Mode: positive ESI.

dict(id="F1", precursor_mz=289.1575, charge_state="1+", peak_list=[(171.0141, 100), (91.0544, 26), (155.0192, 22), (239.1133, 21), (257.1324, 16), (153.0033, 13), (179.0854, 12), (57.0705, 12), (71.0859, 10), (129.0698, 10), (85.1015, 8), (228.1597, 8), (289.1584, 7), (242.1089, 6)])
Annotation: Losses from the precursor: CH4O to 257.1324. Low-mass fragments fit 129.0698 C10H9+, 91.0544 C7H7+, 85.1015 C6H13+, 71.0859 C5H11+, 57.0705 C4H9+. Possible markers: 91.0544 (benzyl or tropylium). No formula scored well. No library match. tR 5.2 min.

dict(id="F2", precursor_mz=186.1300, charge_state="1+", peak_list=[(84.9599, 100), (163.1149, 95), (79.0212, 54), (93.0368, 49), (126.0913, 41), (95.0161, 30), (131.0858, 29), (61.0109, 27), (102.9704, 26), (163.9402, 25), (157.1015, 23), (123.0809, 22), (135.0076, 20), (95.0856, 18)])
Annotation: Low-mass fragments fit 157.1015 C12H13+, 95.0856 C7H11+. No formula scored well. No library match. tR 3.5 min.

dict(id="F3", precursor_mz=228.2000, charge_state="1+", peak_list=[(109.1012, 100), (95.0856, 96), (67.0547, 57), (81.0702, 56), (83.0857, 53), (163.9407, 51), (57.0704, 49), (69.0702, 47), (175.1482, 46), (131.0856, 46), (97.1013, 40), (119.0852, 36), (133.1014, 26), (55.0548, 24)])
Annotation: No formula scored well. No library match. tR 4.7 min.

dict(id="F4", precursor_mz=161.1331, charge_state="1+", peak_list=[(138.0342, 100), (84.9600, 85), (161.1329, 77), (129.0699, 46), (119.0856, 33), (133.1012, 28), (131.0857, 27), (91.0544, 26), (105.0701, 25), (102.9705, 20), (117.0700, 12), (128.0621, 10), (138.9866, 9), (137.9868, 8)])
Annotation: Tentative composition C12H17+. This scan alone may not settle the call. tR 4.2 min.

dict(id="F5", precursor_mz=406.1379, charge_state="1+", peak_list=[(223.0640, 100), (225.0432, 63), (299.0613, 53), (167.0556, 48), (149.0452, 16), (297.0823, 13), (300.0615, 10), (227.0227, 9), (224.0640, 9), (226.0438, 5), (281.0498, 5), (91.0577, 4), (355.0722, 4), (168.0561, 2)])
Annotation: Likely siloxane background ion. tR 5.0 min.

dict(id="F6", precursor_mz=383.3645, charge_state="1+", peak_list=[(322.3100, 100, "C21H40NO+"), (59.0497, 16, "C3H7O+"), (320.2946, 14, "C21H38NO+"), (323.3138, 12), (321.2972, 5), (383.3660, 5, "precursor"), (365.3531, 4, "C23H45N2O+"), (251.9581, 4), (81.0700, 3), (117.0900, 3), (71.0857, 3), (147.8630, 3)])
Annotation: Likely formula C23H46N2O2 ([M+H]+, ion C23H47N2O2+). Likely class: Fatty Acyls. tR 3.6 min.
Structure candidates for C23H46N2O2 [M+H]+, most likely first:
  0.20 CCCCCCCCC=CCCCCCCCC(=O)NCCC[N+](C)(C)[O-]
  0.80 not listed

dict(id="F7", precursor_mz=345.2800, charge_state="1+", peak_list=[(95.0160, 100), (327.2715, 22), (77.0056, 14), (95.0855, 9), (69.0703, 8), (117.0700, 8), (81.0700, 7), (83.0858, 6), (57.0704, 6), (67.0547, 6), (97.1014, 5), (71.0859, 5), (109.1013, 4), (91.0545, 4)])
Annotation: Low-mass fragments fit 117.0700 C9H9+, 97.1014 C7H13+, 95.0855 C7H11+, 83.0858 C6H11+, 81.0700 C6H9+, 71.0859 C5H11+, 69.0703 C5H9+, 67.0547 C5H7+, 57.0704 C4H9+. No formula scored well. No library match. tR 5.2 min.

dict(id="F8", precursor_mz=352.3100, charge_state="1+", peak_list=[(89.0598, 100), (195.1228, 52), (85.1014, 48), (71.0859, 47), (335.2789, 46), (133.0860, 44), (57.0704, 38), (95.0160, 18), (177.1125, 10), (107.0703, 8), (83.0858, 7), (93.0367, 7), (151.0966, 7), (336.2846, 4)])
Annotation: Low-mass fragments fit 107.0703 C4H11O3+, 89.0598 C4H9O2+, 85.1014 C6H13+, 83.0858 C6H11+, 71.0859 C5H11+, 57.0704 C4H9+. Possible markers: 89.0598 (polyethylene glycol unit). No formula scored well. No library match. tR 5.2 min.

dict(id="F9", precursor_mz=365.3502, charge_state="1+", peak_list=[(320.2945, 100, "C21H38NO+"), (365.3528, 73, "precursor"), (192.0548, 4), (321.2984, 4), (283.6920, 4), (264.7220, 4), (69.0700, 4), (52.9183, 3)])
Annotation: Tentatively N-[3-(dimethylamino)propyl]octadeca-9,12-dienamide, CCCCCC=CCC=CCCCCCCCC(=O)NCCCN(C)C or a related isomer (C23H44N2O, [M+H]+). Likely class: Fatty Acyls. tR 3.9 min.
Structure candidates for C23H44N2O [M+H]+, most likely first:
  0.41 N-[3-(dimethylamino)propyl]octadeca-9,12-dienamide, CCCCCC=CCC=CCCCCCCCC(=O)NCCCN(C)C
  0.59 not listed

dict(id="F10", precursor_mz=161.0603, charge_state="1+", peak_list=[(143.0493, 100, "C10H7O+"), (117.0700, 87, "C9H9+"), (161.0600, 79, "precursor"), (129.0700, 70), (84.9599, 59), (115.0543, 53, "C9H7+"), (138.0343, 46), (131.0856, 33), (133.0648, 29, "C9H9O+"), (105.0701, 14, "C8H9+"), (91.0543, 13, "C7H7+"), (143.0860, 13), (137.9874, 12), (102.9703, 12)])
Annotation: Tentative composition C10H9O2+. This scan alone may not settle the call. tR 3.6 min.

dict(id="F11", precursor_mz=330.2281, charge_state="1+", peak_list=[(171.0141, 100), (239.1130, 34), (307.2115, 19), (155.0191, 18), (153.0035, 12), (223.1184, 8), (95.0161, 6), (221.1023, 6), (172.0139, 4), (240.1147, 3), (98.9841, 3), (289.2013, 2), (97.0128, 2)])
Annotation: Tentative composition C17H32NO5+. This scan alone may not settle the call. Some main peaks are unassigned, so the spectrum may be mixed. tR 5.0 min.

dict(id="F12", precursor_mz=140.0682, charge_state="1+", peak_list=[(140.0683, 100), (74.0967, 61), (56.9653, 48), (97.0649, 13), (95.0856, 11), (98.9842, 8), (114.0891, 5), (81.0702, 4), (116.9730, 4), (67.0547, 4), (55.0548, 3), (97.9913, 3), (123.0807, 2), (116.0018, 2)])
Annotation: Tentative composition C5H11NNaO2+. This spectrum alone may not be enough to confirm it. Some main peaks are unassigned, so the spectrum may be mixed. tR 4.6 min.

dict(id="F13", precursor_mz=290.2682, charge_state="1+", peak_list=[(290.2687, 100, "precursor"), (242.2480, 38, "C15H32NO+"), (171.0140, 10), (74.0604, 8, "C3H8NO+"), (122.0810, 7, "C4H12NO3+"), (88.0758, 7, "C4H10NO+"), (56.0500, 6, "C3H6N+"), (58.0657, 6, "C3H8N+"), (57.0704, 5, "C4H9+"), (71.0859, 4, "C5H11+"), (228.1596, 4), (118.0863, 2, "C5H12NO2+"), (243.2511, 2), (84.9599, 1)])
Annotation: Likely formula C16H35NO3 ([M+H]+, ion C16H36NO3+). Likely class: Organonitrogen compounds. tR 4.5 min.
Structure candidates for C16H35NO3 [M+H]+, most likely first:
  0.49 N,N-bis(2-hydroxyethyl)dodecan-1-amine oxide, CCCCCCCCCCCC[N+]([O-])(CCO)CCO
  0.51 not listed

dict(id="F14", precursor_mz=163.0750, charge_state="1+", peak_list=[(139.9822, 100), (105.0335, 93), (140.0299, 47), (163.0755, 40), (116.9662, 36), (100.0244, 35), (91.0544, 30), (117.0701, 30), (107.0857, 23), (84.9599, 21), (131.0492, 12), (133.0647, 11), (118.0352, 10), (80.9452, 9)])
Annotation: Composition C10H11O2+; not identified further. tR 4.6 min.

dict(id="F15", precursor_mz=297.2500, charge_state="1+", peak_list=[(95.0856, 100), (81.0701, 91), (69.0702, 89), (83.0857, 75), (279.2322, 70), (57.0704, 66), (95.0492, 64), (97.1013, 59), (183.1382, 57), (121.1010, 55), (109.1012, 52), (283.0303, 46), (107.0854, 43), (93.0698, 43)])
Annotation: Low-mass fragments fit 97.1013 C7H13+, 95.0856 C7H11+, 93.0698 C7H9+, 83.0857 C6H11+, 81.0701 C6H9+, 69.0702 C5H9+, 57.0704 C4H9+. No formula scored well. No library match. tR 5.2 min.

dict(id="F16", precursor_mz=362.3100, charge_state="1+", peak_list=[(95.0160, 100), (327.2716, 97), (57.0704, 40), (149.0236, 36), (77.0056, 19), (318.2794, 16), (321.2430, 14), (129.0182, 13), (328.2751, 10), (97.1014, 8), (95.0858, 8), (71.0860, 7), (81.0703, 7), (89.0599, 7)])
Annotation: Losses from the precursor: H2O + NH3 to 327.2716. Low-mass fragments fit 97.1014 C7H13+, 95.0858 C7H11+, 89.0599 C4H9O2+, 81.0703 C6H9+, 71.0860 C5H11+, 57.0704 C4H9+. No formula scored well. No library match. tR 5.4 min.

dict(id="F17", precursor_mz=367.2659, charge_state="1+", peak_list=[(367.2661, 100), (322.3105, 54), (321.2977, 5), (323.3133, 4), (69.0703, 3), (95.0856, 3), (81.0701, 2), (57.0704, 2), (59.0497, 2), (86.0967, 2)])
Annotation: Low-mass fragments fit 95.0856 C7H11+, 69.0703 C5H9+. No formula scored well. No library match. tR 5.2 min.

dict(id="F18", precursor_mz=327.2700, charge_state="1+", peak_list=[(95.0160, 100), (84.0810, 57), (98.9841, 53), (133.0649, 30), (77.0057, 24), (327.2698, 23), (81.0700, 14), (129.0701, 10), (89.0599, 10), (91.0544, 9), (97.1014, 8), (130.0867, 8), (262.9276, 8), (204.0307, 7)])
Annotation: Low-mass fragments fit 129.0701 C10H9+, 97.1014 C7H13+, 91.0544 C7H7+, 89.0599 C4H9O2+, 84.0810 C5H10N+, 81.0700 C6H9+. Possible markers: 84.0810 (lysine or pipecolate immonium). No formula scored well. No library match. tR 4.0 min.

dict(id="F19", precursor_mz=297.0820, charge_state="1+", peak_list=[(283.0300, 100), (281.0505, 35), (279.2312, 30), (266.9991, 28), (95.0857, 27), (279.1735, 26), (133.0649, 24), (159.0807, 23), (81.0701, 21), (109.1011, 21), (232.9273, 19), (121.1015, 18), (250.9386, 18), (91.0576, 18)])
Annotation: Likely metal adduct ion. tR 5.0 min.

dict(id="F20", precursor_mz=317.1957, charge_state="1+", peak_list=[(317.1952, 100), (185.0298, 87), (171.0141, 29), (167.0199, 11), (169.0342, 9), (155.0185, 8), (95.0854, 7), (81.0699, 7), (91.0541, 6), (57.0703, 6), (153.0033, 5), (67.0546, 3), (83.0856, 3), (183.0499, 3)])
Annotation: Low-mass fragments fit 95.0854 C7H11+, 91.0541 C7H7+, 81.0699 C6H9+, 57.0703 C4H9+. No formula scored well. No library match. tR 5.2 min.

dict(id="F21", precursor_mz=293.1515, charge_state="1+", peak_list=[(91.0544, 100, "C7H7+"), (131.0856, 84, "C10H11+"), (129.0700, 59, "C10H9+"), (145.0653, 57, "C10H9O+"), (117.0700, 54, "C9H9+"), (159.0809, 42, "C11H11O+"), (105.0699, 27, "C8H9+"), (105.0336, 16, "C7H5O+"), (147.0804, 10, "C10H11O+"), (57.0704, 8, "C4H9+"), (135.0805, 8, "C9H11O+"), (246.9329, 8), (233.1322, 8, "C18H17+"), (84.9594, 8)])
Annotation: Likely Estrone, CC12CCC3c4ccc(O)cc4CCC3C1CCC2=O or a close isomer (C18H22O2, [M+Na]+). Likely class: Steroids and steroid derivatives. This ion alone may not settle the call. tR 4.7 min.

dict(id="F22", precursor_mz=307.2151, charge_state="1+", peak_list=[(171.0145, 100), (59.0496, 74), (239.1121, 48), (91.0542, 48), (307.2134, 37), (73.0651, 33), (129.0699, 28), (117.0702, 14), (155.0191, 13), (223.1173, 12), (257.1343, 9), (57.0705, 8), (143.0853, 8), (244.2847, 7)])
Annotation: Low-mass fragments fit 143.0853 C11H11+, 129.0699 C10H9+, 117.0702 C9H9+, 91.0542 C7H7+, 73.0651 C4H9O+, 59.0496 C3H7O+, 57.0705 C4H9+. Possible markers: 91.0542 (benzyl or tropylium). No formula scored well. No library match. tR 4.6 min.

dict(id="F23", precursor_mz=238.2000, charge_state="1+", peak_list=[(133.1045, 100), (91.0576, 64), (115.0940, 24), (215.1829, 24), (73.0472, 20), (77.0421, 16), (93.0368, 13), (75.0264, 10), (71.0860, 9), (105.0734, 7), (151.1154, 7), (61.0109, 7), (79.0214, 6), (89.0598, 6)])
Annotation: No formula scored well. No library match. tR 5.3 min.

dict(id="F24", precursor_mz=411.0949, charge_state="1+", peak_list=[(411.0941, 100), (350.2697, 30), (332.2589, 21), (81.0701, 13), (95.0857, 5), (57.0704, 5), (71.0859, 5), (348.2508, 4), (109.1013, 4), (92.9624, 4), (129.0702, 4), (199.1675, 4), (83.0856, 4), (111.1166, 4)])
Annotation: Low-mass fragments fit 129.0702 C10H9+, 111.1166 C8H15+, 109.1013 C8H13+, 95.0857 C7H11+, 83.0856 C6H11+, 81.0701 C6H9+, 71.0859 C5H11+, 57.0704 C4H9+. No formula scored well. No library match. tR 5.0 min.

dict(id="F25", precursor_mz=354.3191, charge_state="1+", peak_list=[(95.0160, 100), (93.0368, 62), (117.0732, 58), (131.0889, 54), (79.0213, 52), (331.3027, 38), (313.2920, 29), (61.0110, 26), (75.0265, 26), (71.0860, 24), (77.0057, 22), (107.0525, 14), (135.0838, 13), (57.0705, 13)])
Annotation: Low-mass fragments fit 71.0860 C5H11+, 57.0705 C4H9+. No formula scored well. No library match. tR 5.3 min.

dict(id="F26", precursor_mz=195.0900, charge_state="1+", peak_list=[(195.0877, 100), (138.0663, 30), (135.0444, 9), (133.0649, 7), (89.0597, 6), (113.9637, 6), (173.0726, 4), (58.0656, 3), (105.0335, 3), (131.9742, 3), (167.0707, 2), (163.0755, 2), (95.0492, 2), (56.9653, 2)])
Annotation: Low-mass fragments fit 89.0597 C4H9O2+, 58.0656 C3H8N+. Possible markers: 89.0597 (polyethylene glycol unit). No formula scored well. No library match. tR 4.5 min.

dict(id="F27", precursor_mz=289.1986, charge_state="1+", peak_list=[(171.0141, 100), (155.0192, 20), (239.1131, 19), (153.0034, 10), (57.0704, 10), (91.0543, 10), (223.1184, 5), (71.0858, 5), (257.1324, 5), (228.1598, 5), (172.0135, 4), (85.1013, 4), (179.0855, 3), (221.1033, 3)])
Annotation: Low-mass fragments fit 91.0543 C7H7+, 57.0704 C4H9+. No formula scored well. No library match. tR 5.3 min.

dict(id="F28", precursor_mz=372.2541, charge_state="1+", peak_list=[(129.0700, 100, "C10H9+"), (161.0961, 38, "C11H13O+"), (268.2633, 33), (131.0857, 30, "C10H11+"), (117.0700, 20, "C9H9+"), (133.0648, 18, "C9H9O+"), (245.1322, 14), (283.2622, 13), (257.1339, 13), (91.0536, 10, "C7H7+"), (83.0859, 9, "C6H11+"), (88.0758, 7, "C4H10NO+"), (91.0580, 7), (145.0647, 7, "C10H9O+")])
Annotation: Tentative composition C23H34NO3+. tR 4.8 min.

dict(id="F29", precursor_mz=458.3491, charge_state="1+", peak_list=[(89.0598, 100), (315.1806, 83, "C16H27O6+"), (121.0648, 75, "C8H9O+"), (71.0860, 63, "C5H11+"), (133.0860, 53), (165.0916, 49, "C10H13O2+"), (85.1014, 29, "C6H13+"), (441.3214, 26, "C25H45O6+"), (57.0705, 21, "C4H9+"), (247.2060, 18, "C17H27O+"), (175.0018, 11), (119.0857, 10, "C9H11+"), (291.2323, 10), (147.0806, 10, "C10H11O+")])
Annotation: Tentatively CCCCCCCCCc1ccc(OCCOCCOCCOCCOCCO)cc1 or a related isomer (C25H44O6, [M+NH4]+). Likely class: Benzene and substituted derivatives. tR 5.1 min.
Structure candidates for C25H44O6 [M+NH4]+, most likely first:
  0.28 CCCCCCC(C)(C)c1ccc(OCCOCCOCCOCCOCCO)cc1
  0.14 CCCCCCCCCc1ccc(OCCOCCOCCOCCOCCO)cc1
  0.58 not listed

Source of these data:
Organism or sample type: Homo sapiens
Mass spectrometer: Q Exactive
Run details: run type: standard; material: standard mix of compounds; method: C18 positive ESI, Q Exactive
Study: Amerindians UrbanizationGradient
